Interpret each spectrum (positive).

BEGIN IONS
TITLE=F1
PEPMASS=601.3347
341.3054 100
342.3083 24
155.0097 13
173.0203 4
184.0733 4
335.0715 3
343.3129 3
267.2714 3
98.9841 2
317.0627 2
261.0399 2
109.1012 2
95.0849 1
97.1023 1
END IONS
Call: Probably LPI 18:0, C27H53O12P, as [M+H]+. tR 449 s.
Assigned peaks: 155.0097 C3H8O5P+; 173.0203 C3H10O6P+; 341.3054 C21H41O3+

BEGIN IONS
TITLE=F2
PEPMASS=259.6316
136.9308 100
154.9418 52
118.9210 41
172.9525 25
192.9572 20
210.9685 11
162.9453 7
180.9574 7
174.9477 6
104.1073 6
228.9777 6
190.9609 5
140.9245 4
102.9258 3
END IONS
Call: Reads as inorganic or metal-containing ion. tR 431 s.

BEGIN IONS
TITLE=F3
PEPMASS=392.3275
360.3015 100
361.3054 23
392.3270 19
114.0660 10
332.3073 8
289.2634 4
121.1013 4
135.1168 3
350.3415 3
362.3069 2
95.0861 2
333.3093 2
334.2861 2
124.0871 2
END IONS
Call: Neutral losses: CH4O to 360.3015. Small ions: 114.0660 C4H8N3O+. Candidate ion formulas, none certain: C23H42N3O2+, score 0.34. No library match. tR 462 s.

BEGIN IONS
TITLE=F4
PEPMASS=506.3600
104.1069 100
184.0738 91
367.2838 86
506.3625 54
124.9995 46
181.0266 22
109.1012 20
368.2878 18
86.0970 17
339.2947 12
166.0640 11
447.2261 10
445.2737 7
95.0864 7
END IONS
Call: Tentatively the lipid LPC O-18:2 (C26H52NO6P, [M+H]+). tR 446 s.
Assigned peaks: 86.0970 C5H12N+; 95.0864 C7H11+; 104.1069 C5H14NO+; 109.1012 C8H13+; 124.9995 C2H6O4P+; 181.0266 C5H10O5P+; 184.0738 C5H15NO4P+; 506.3625 precursor

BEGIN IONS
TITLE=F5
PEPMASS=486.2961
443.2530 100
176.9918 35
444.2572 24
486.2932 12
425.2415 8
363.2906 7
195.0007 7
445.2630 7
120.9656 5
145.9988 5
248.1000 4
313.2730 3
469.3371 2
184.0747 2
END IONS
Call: Probably LPE O-18:2, C23H46NO6P, as [M+Na]+. tR 441 s.
Assigned peaks: 176.9918 C3H7NaO5P+; 425.2415 C21H39NaO5P+ loss of C2H7NO; 443.2530 C21H41NaO6P+ loss of C2H5N; 486.2932 precursor

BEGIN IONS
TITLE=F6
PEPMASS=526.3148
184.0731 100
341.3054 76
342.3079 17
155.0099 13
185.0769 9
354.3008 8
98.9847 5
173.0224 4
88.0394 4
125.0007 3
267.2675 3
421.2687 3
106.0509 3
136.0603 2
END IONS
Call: Tentatively the lipid LPS 18:0 (C24H48NO9P, [M+H]+). tR 452 s.
Assigned peaks: 98.9847 H4O4P+; 155.0099 C3H8O5P+; 184.0731 C5H15NO4P+; 341.3054 C21H41O3+; 354.3008 C21H40NO3+

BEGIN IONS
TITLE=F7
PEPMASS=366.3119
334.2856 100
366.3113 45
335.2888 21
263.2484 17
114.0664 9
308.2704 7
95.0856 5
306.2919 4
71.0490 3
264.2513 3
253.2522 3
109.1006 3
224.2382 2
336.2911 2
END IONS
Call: C21H40N3O2+; most likely C21H39N3O2 as [M+H]+. No structure assigned. tR 443 s.
Assigned peaks: 95.0856 C7H11+; 114.0664 C4H8N3O+; 263.2484 C17H31N2+; 308.2704 C18H34N3O+ loss of C3H6O; 334.2856 C20H36N3O+ loss of CH4O; 366.3113 precursor

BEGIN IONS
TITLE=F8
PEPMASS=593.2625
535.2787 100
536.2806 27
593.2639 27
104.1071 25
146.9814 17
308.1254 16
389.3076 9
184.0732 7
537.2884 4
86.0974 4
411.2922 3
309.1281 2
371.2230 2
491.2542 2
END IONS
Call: Ion formula C34H38N2NaO6+; adduct and structure open. A better scan would help confirm this. Some main peaks are unassigned, so the spectrum may be mixed. tR 439 s.

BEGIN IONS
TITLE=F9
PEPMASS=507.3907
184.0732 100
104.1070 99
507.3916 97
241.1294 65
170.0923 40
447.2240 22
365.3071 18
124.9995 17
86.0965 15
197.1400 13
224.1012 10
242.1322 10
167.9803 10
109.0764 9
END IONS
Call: Small ions: 170.0923 C7H12N3O2+, 109.0764 C6H9N2+, 104.1070 C5H14NO+, 86.0965 C5H12N+. No confident formula. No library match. tR 441 s.

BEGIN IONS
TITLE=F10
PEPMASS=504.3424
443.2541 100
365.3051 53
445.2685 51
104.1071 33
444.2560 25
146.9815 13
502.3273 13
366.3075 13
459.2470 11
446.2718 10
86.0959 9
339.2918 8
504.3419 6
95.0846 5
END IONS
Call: C24H52NNaO6P+; most likely C24H52NO6P as [M+Na]+. No structure assigned. tR 435 s.

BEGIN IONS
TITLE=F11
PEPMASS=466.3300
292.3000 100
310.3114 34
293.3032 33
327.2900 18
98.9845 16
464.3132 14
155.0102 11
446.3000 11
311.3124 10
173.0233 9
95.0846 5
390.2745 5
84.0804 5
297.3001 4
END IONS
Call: Probably LPE O-18:1, C23H48NO6P, as [M+H]+. tR 439 s.
Assigned peaks: 84.0804 C5H10N+; 95.0846 C7H11+; 98.9845 H4O4P+; 155.0102 C3H8O5P+; 292.3000 C20H38N+; 310.3114 C20H40NO+; 327.2900 C20H39O3+

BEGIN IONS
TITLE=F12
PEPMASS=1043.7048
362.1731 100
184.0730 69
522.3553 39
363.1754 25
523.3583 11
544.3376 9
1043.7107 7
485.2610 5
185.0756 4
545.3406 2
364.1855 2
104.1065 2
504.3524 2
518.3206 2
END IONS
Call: Probably LPC 18:1, C26H52NO7P, as [2M+H]+. Another ion of the same compound would help confirm this. tR 428 s.
Assigned peaks: 184.0730 C5H15NO4P+; 362.1731 C16H29NO6P+; 1043.7107 precursor

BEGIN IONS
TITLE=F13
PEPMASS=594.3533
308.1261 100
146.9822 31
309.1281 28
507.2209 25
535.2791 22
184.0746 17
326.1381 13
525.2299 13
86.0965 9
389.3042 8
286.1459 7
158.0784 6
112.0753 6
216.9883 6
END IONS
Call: C30H54NNaO7P+; most likely C30H54NO7P as [M+Na]+. No structure assigned. Likely class: Glycerophospholipids. tR 436 s.
Assigned peaks: 86.0965 C5H12N+; 112.0753 C6H10NO+; 146.9822 C2H5NaO4P+; 158.0784 C5H13NNaO3+; 216.9883 C5H7NaO6P+; 389.3042 C25H41O3+; 535.2791 C27H45NaO7P+ loss of C3H9N

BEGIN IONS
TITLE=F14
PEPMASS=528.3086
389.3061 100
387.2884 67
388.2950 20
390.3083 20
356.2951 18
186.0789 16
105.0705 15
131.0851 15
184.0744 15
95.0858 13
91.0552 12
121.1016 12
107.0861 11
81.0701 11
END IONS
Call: Tentative composition C27H47NO7P+. tR 429 s.
Assigned peaks: 81.0701 C6H9+; 91.0552 C7H7+; 95.0858 C7H11+; 105.0705 C8H9+; 107.0861 C8H11+; 121.1016 C9H13+; 131.0851 C10H11+; 356.2951 C24H38NO+; 387.2884 C25H39O3+; 389.3061 C25H41O3+

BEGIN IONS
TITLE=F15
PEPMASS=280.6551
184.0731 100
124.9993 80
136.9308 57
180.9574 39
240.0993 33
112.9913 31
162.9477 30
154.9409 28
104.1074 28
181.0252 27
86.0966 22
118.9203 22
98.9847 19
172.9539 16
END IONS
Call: Reads as inorganic or metal-containing ion. A better scan would help confirm this. tR 428 s.

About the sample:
Source given for the study: food metagenome
MS platform: maXis
Extract: ethanol
Method: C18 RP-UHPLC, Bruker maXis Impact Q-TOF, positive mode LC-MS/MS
Material: food and beverage
Dataset: Global Foodomics dataset 3500
